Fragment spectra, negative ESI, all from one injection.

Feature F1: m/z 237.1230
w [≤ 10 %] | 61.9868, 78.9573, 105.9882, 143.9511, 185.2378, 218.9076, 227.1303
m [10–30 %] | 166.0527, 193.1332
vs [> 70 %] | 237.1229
Precursor loses CO2 to 193.1332. Candidate ion formulas, none certain: C12H17N2O3- (score 0.68, explains 40%). Eluted at 888 s. Energy setting: 35.

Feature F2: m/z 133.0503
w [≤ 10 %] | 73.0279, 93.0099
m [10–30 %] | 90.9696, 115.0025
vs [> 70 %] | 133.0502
Best ion formula, uncertain: C5H9O4-. This scan alone may not settle the call. Eluted at 891 s. Energy setting: 35.

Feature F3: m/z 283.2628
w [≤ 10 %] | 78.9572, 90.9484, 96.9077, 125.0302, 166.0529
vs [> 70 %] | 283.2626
Composition C18H35O2-; not identified further. Eluted at 892 s. Energy setting: 35.

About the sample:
Organism: Mus musculus
Instrument: Thermo Q Exactive Orbitrap
Sample metadata: health: normal pregnancy (euglycemic); time: embryonic day 18; material: fetal brain; genotype: wild type dam; treatment: 13C-glucose infusion of dam for 3 hours
Dataset: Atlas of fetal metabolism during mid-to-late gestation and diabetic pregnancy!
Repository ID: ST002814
